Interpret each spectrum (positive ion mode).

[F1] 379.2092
59.049: 7 C3H7O+ | 95.086: 4 C7H11+ | 109.065: 4 C7H9O+ | 125.096: 4 C8H13O+ | 181.049: 6 C9H9O4+ | 207.065: 7 C11H11O4+ | 209.117: 9 C12H17O3+ | 263.125: 13 C13H20NaO4+ | 321.166: 6 C16H26NaO5+ | 379.210: 100 precursor
Ion formula probably C19H32NaO6+. Another ion of the same compound would help confirm this. Confidence 0.71. Retention 237 s.

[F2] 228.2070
67.054: 28 C5H7+ | 71.049: 24 C4H7O+ | 95.085: 63 C7H11+ | 99.044: 53 | 109.101: 100 C8H13+ | 123.080: 30 C8H11O+ | 125.096: 23 C8H13O+ | 127.112: 27 C8H15O+ | 151.112: 34 | 209.152: 29
Ion formula probably C12H26N3O+. The call may need more than this one scan. Confidence 0.71. Retention 214 s.

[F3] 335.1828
71.049: 1 C4H7O+ | 99.044: 1 C5H7O2+ | 109.065: 1 C7H9O+ | 123.080: 1 C8H11O+ | 127.075: 1 C7H11O2+ | 145.086: 1 C7H13O3+ | 251.125: 4 C12H20NaO4+ | 277.140: 1 C14H22NaO4+ | 317.172: 3 C17H26NaO4+ | 335.182: 100 precursor
Ion C17H28NaO5+, likely [M+Na]+ of C17H28O5; structure open. This scan alone may not settle the call. Confidence 0.86. Retention 214 s.

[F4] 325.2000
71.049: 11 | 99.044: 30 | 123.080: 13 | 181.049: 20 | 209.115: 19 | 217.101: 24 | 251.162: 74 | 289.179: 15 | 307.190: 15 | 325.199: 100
Losses from the precursor: H2O to 307.190, 2 H2O to 289.179. By mass alone: 123.080 C8H11O+, 99.044 C5H7O2+, 71.049 C4H7O+. Retention 236 s.

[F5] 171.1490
72.044: 30 C3H6NO+ | 83.085: 11 C6H11+ | 89.071: 58 C3H9N2O+ | 97.008: 12 | 120.023: 9 | 130.008: 11 | 148.018: 31 | 148.977: 20 | 155.107: 14 | 171.149: 100 precursor
Tentatively 3-Cyclohexyl-1,1-dimethylurea, CN(C)C(=O)NC1CCCCC1 or a related isomer (C9H18N2O, [M+H]+). Confidence 0.56. Retention 210 s.
Candidates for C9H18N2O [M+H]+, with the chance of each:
  47% 3-Cyclohexyl-1,1-dimethylurea, CN(C)C(=O)NC1CCCCC1
  53% none of these

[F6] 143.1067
55.055: 39 C4H7+ | 71.049: 88 C4H7O+ | 83.085: 37 C6H11+ | 85.065: 45 C5H9O+ | 97.101: 66 C7H13+ | 98.060: 39 | 107.085: 48 C8H11+ | 120.024: 100 | 125.023: 50 | 125.096: 60 C8H13O+
The ion is C8H15O2+. Confidence 1.00. Retention 222 s.

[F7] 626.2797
97.028: 8 C5H5O2+ | 107.049: 100 C7H7O+ | 115.039: 13 C5H7O3+ | 133.050: 10 C5H9O4+ | 133.065: 64 C9H9O+ | 149.060: 13 C9H9O2+ | 177.091: 14 C11H13O2+ | 191.107: 16 C12H15O2+ | 297.148: 34 C19H21O3+ | 315.159: 24 C19H23O4+
Tentatively O=C(CCc1ccc(O)cc1)CC(CCc1ccc(O)cc1)OC1OCC(O)C(OC2OC(CO)C(O)C(O)C2O)C1O or a related isomer (C30H40O13, [M+NH4]+). Class: Diarylheptanoids. Confidence 0.53. Retention 213 s.
Candidates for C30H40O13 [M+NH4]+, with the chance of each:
  5% O=C(CCc1ccc(O)cc1)CC(CCc1ccc(O)cc1)OC1OC(CO)C(O)C(O)C1OC1OCC(O)(CO)C1O
  4% O=C(CCc1ccc(O)cc1)CC(CCc1ccc(O)cc1)OC1OC(COC2OC(CO)C(O)C2O)C(O)C(O)C1O
  4% O=C(CCc1ccc(O)cc1)CC(CCc1ccc(O)cc1)OC1OC(COC2OCC(O)(CO)C2O)C(O)C(O)C1O
  3% O=C(CCc1ccc(O)cc1)CC(CCc1ccc(O)cc1)OC1OCC(O)C(OC2OC(CO)C(O)C(O)C2O)C1O
  84% none of these

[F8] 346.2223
59.049: 58 C3H7O+ | 71.049: 39 C4H7O+ | 97.101: 28 C7H13+ | 99.044: 37 C5H7O2+ | 107.085: 69 C8H11+ | 125.060: 29 C7H9O2+ | 125.096: 100 C8H13O+ | 127.075: 35 C7H11O2+ | 143.107: 85 C8H15O2+ | 293.211: 30
Ion C17H32NO6+, likely [M+NH4]+ of C17H28O6; structure open. Confidence 0.84. Retention 229 s.

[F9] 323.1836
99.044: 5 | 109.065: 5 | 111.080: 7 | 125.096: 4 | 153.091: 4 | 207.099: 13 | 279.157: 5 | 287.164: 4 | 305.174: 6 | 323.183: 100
Losses from the precursor: H2O to 305.174. By mass alone: 125.096 C8H13O+, 111.080 C7H11O+, 109.065 C7H9O+, 99.044 C5H7O2+. Retention 226 s.

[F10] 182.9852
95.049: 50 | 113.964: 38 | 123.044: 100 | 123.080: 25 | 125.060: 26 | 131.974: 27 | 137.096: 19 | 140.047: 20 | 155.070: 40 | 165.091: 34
Reads as iron adduct ion (FeC5H7N2O2+). This scan alone may not settle the call. Confidence 0.92. Retention 227 s.

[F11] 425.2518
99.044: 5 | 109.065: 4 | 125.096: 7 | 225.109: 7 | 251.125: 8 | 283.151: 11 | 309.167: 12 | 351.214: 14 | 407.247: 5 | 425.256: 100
By mass alone: 125.096 C8H13O+, 109.065 C7H9O+, 99.044 C5H7O2+. Retention 240 s.

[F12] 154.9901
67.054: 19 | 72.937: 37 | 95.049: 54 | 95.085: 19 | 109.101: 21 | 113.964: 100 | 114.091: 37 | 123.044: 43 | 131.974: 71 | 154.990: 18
Reads as iron adduct ion (FeC4H7N2O+). Confidence 0.89. Retention 223 s.

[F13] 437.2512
95.049: 1 C6H7O+ | 99.044: 1 C5H7O2+ | 107.086: 1 C8H11+ | 123.080: 1 C8H11O+ | 125.096: 1 C8H13O+ | 135.081: 1 C9H11O+ | 137.059: 1 C8H9O2+ | 379.211: 1 | 419.244: 2 | 437.253: 100 precursor
Ion formula probably C22H38NaO7+. This scan alone may not settle the call. Confidence 0.69. Retention 237 s.

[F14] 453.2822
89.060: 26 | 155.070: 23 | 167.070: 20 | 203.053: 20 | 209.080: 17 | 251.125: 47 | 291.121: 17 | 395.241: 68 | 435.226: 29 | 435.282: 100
By mass alone: 155.070 C8H11O3+, 89.060 C4H9O2+. Retention 214 s.

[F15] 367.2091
167.068: 3 C7H12NaO3+ | 233.115: 2 C12H18NaO3+ | 251.125: 59 C12H20NaO4+ | 252.129: 5 | 265.141: 3 C13H22NaO4+ | 291.157: 5 C15H24NaO4+ | 293.136: 7 C14H22NaO5+ | 309.167: 14 C15H26NaO5+ | 349.199: 10 C18H30NaO5+ | 367.209: 100 precursor
Ion C18H32NaO6+, likely [M+Na]+ of C18H32O6; structure open. Confidence 0.87. Retention 228 s.

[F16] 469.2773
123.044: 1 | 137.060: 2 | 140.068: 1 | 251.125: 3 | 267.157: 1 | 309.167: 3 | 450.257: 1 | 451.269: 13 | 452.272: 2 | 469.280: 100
By mass alone: 137.060 C8H9O2+, 123.044 C7H7O2+. Retention 215 s.

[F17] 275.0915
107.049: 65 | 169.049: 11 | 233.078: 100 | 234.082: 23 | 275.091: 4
Likely phloretin, O=C(CCc1ccc(O)cc1)c1c(O)cc(O)cc1O (C15H14O5, [M+H]+). Some main peaks are unassigned, so the spectrum may be mixed. Retention 217 s.

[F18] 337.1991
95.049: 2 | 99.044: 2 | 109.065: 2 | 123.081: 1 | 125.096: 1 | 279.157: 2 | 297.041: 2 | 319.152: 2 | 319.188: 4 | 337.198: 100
Losses from the precursor: H2O to 319.188. By mass alone: 125.096 C8H13O+, 123.081 C8H11O+, 109.065 C7H9O+, 99.044 C5H7O2+, 95.049 C6H7O+. Candidate ion formulas, none certain: C17H30NaO5+ (85% of fragment height). Retention 236 s.

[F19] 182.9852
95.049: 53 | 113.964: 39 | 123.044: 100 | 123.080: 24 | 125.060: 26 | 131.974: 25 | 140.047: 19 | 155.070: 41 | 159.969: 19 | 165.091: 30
Reads as iron adduct ion (FeC5H7N2O2+). This scan alone may not settle the call. Confidence 0.86. Retention 205 s.

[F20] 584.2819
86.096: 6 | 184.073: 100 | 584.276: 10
By mass alone: 86.096 C5H12N+. Candidate ion formulas, none certain: C30H43NNaO9+ (87% of fragment height). Retention 235 s.

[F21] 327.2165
59.049: 100 C3H7O+ | 71.049: 15 C4H7O+ | 93.070: 17 C7H9+ | 99.044: 18 C5H7O2+ | 107.085: 26 C8H11+ | 109.065: 18 C7H9O+ | 125.096: 29 C8H13O+ | 127.075: 11 C7H11O2+ | 137.060: 14 C8H9O2+ | 143.107: 11 C8H15O2+
Ion C18H31O5+, likely [M+H]+ of C18H30O5; structure open. Confidence 0.84. Retention 227 s.

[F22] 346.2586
59.049: 100 C3H7O+ | 99.044: 63 C5H7O2+ | 107.086: 51 C8H11+ | 125.096: 53 C8H13O+ | 127.075: 51 C7H11O2+ | 143.107: 58 C8H15O2+ | 151.039: 44 C8H7O3+ | 153.091: 45 C9H13O2+ | 275.200: 45 C18H27O2+ | 293.211: 63 C18H29O3+
Ion C18H36NO5+, likely [M+NH4]+ of C18H32O5; structure open. Confidence 0.80. Retention 226 s.

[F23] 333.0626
99.044: 2 C5H7O2+ | 121.065: 2 C8H9O+ | 137.060: 14 C8H9O2+ | 149.060: 9 C9H9O2+ | 151.075: 2 C9H11O2+ | 167.070: 14 C9H11O3+ | 181.086: 2 C10H13O3+ | 288.099: 4 | 301.106: 4 | 333.062: 100 precursor
Likely Sulfadimethoxine, COc1cc(NS(=O)(=O)c2ccc(N)cc2)nc(OC)n1 (C12H14N4O4S, [M+Na]+). Class: Benzene and substituted derivatives. Another ion of the same compound would help confirm this. Confidence 0.74. Retention 229 s.

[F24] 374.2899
99.044: 25 C5H7O2+ | 107.086: 17 C8H11+ | 125.096: 18 C8H13O+ | 127.075: 19 C7H11O2+ | 167.070: 27 C9H11O3+ | 177.091: 43 C11H13O2+ | 193.086: 25 C11H13O3+ | 275.200: 18 C18H27O2+ | 293.211: 30 C18H29O3+ | 333.062: 100
Ion C20H40NO5+, likely [M+NH4]+ of C20H36O5; structure open. This scan alone may not settle the call. Confidence 0.81. Retention 226 s.

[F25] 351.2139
99.044: 1 C5H7O2+ | 109.065: 1 C7H9O+ | 235.094: 4 C11H16NaO4+ | 251.125: 1 C12H20NaO4+ | 293.136: 1 C14H22NaO5+ | 293.172: 2 C15H26NaO4+ | 315.195: 1 | 333.167: 1 | 333.204: 3 C18H30NaO4+ | 351.214: 100 precursor
Ion formula probably C18H32NaO5+. Confidence 0.61. Retention 233 s.

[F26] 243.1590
71.049: 36 C4H7O+ | 73.065: 21 C4H9O+ | 81.070: 10 C6H9+ | 93.070: 13 C7H9+ | 95.085: 14 C7H11+ | 97.065: 26 C6H9O+ | 99.080: 32 C6H11O+ | 165.127: 16 C11H17O+ | 183.138: 42 C11H19O2+ | 198.185: 100
Ion C13H23O4+, likely [M+H]+ of C13H22O4; structure open. Confidence 0.94. Retention 211 s.

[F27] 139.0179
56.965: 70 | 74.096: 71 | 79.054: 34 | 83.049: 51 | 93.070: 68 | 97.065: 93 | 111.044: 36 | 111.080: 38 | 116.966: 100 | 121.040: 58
No annotation. Retention 227 s.

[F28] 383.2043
71.049: 5 C4H7O+ | 99.044: 14 C5H7O2+ | 123.042: 24 C5H8NaO2+ | 165.090: 5 C10H13O2+ | 184.073: 6 C9H12O4+• | 251.125: 14 C12H20NaO4+ | 267.120: 22 C12H20NaO5+ | 325.162: 7 C15H26NaO6+ | 365.194: 10 C18H30NaO6+ | 383.203: 100 precursor
Ion formula probably C18H32NaO7+. Another ion of the same compound would help confirm this. Confidence 0.65. Retention 236 s.

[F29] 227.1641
95.049: 26 C6H7O+ | 99.044: 24 C5H7O2+ | 109.101: 52 C8H13+ | 123.080: 36 C8H11O+ | 125.096: 29 C8H13O+ | 127.112: 27 C8H15O+ | 151.112: 41 C10H15O+ | 167.070: 100 | 177.054: 40 | 209.152: 49
Ion C13H23O3+, likely [M+H]+ of C13H22O3; structure open. Confidence 0.97. Retention 234 s.

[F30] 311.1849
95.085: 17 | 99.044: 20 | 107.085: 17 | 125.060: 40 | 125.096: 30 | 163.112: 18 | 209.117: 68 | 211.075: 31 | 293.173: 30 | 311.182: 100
Reads as calcium adduct ion (CaC11H31N2O5+). Confidence 0.59. Retention 215 s.

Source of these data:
Source given for the study: built environment
Instrument: Q Exactive
This injection: setting: office building; method: C18 positive ESI Q Exactive Plus; material: linoleum surface swab; surface location: door_handle_labOrOffice; extract: 50% ethanol
Data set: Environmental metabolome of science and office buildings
